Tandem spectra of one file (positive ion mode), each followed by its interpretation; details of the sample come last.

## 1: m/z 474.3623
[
474.356  1000 [C29H48NO4+ precursor]
171.065  447 [C8H11O4+]
153.054  340 [C8H9O3+]
125.058  132 [C7H9O2+]
472.370  89
283.189  87 [C16H27O4+]
172.069  78
135.046  77 [C8H7O2+]
365.190  77
97.061  73
472.341  69
362.230  62 [C21H32NO4+]
305.175  61 [C18H25O4+]
154.059  60
388.364  60
472.483  57
433.194  54
426.379  52
254.143  49
234.107  47
107.051  46
431.407  40
193.046  38
285.195  36
]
Ion formula probably C29H48NO4+. A better scan would help confirm this. Estimated probability 0.77. Eluted at 11.3 min.

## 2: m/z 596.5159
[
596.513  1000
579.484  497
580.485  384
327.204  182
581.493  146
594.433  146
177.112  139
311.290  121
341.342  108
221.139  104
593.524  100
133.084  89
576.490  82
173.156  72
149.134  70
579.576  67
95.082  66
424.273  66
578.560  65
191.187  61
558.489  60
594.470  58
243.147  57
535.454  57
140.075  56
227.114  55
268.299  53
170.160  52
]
Ion formula probably C32H70NO8+. A better scan would help confirm this. Eluted at 11.6 min.

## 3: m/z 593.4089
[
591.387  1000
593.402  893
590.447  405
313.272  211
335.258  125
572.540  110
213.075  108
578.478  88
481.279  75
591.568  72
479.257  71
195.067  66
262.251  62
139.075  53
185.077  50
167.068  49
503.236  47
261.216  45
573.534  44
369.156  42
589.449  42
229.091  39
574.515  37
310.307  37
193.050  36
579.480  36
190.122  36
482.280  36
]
Ion formula probably C32H58NaO8+. A better scan would help confirm this. Eluted at 11.8 min.

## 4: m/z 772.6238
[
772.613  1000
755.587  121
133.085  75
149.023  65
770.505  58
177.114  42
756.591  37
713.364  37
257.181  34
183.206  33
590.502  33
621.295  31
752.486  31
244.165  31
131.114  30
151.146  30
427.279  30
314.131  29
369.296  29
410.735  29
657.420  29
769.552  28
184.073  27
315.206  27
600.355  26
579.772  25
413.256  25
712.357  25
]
Ion formula probably C44H87NO7P+. This spectrum alone may not be enough to confirm it. Eluted at 11.4 min.

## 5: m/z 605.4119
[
605.404  1000 [C33H58NaO8+ precursor]
225.077  209 [C11H13O5+]
207.066  113 [C11H11O4+]
545.383  98
493.277  91 [C25H42NaO8+]
433.256  88 [C23H38NaO6+]
179.071  51 [C10H11O3+]
161.060  41 [C10H9O2+]
226.079  40
321.131  33
546.385  30
494.279  29
434.260  29
381.151  23 [C17H26NaO8+]
189.055  20 [C11H9O3+]
197.082  19 [C10H13O4+]
603.451  16
208.069  14
180.075  14
489.317  12 [C27H46NaO6+]
602.439  11
151.075  11 [C9H11O2+]
377.196  10 [C19H30NaO6+]
133.065  10 [C9H9O+]
163.074  9
281.142  7
490.318  6
162.061  6
]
Ion formula probably C33H58NaO8+. Estimated probability 0.67. Eluted at 12.0 min.

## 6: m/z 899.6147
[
219.174  1000 [C15H23O+]
220.177  247
146.116  67
681.432  42 [C41H61O8+]
203.140  35
221.182  25
639.435  22
205.124  22
177.128  21
287.160  21
]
Ion formula probably C56H83O9+. Estimated probability 0.67. Eluted at 11.9 min.
Ranked candidates for C56H84O10 [M+H-H2O]+: CC(C)(C)c1cc(CCC(=O)OCC(CO)(COC(=O)CCc2cc(C(C)(C)C)c(O)c(C(C)(C)C)c2)COC(=O)CCc2cc(C(C)(C)C)c(O)c(C(C)(C)C)c2)cc(C(C)(C)C)c1O (32%) | other (68%)

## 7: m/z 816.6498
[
816.639  1000 [C46H91NO8P+ precursor]
429.238  459
430.236  152
799.607  115
813.534  104
133.087  85
814.568  77
177.109  68
431.228  68
413.274  55
204.084  50
610.294  49
813.214  49
800.619  48 [C45H87NO8P+ (loss of CH4)]
247.128  47
626.999  45
438.736  43
205.086  42 [C12H13O3+]
428.767  42
308.069  41
638.535  41
812.543  41
375.244  40
485.708  40
534.268  40
407.154  39
562.954  38
786.617  38
]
Tentatively the lipid PC 38:1 (C46H90NO8P, [M+H]+). A better scan would help confirm this. Estimated probability 0.67. Eluted at 11.4 min.

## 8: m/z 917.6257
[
749.425  1000 [C44H61O10+]
415.175  921 [C23H27O7+]
527.300  921 [C31H43O7+]
471.238  804 [C27H35O7+]
693.363  388 [C40H53O10+]
750.430  352
528.304  278
472.241  277
416.179  239
805.486  236 [C48H69O10+]
731.412  227 [C44H59O9+]
694.365  196
563.229  190 [C32H35O9+]
751.430  183
675.353  146 [C40H51O9+]
637.301  135 [C36H45O10+]
219.173  122 [C15H23O+]
583.361  111 [C35H51O7+]
806.490  97
267.122  90 [C14H19O5+]
639.423  89 [C39H59O7+]
619.290  82 [C36H43O9+]
163.110  70 [C11H15O+]
787.477  68 [C48H67O9+]
529.308  67
581.238  66 [C32H37O10+]
149.060  61 [C9H9O2+]
732.418  57
]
[M+H]+ of C56H84O10; best candidate, uncertain: CC(C)(C)c1cc(CCC(=O)OCC(CO)(COC(=O)CCc2cc(C(C)(C)C)c(O)c(C(C)(C)C)c2)COC(=O)CCc2cc(C(C)(C)C)c(O)c(C(C)(C)C)c2)cc(C(C)(C)C)c1O. Estimated probability 0.66. Eluted at 11.9 min.
Ranked candidates for C56H84O10 [M+H]+: CC(C)(C)c1cc(CCC(=O)OCC(CO)(COC(=O)CCc2cc(C(C)(C)C)c(O)c(C(C)(C)C)c2)COC(=O)CCc2cc(C(C)(C)C)c(O)c(C(C)(C)C)c2)cc(C(C)(C)C)c1O (66%) | other (34%)

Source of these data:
Source: Cyanobacteria
Mass spectrometer: maXis
Preparation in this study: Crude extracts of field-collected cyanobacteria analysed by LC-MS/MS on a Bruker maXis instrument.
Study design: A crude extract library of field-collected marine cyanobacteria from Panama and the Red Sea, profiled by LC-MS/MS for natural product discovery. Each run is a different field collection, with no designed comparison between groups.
Method: maXis LC-MS/MS
Material: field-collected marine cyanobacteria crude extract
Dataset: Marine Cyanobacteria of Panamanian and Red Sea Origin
Tags: cyanobacteria
Accession: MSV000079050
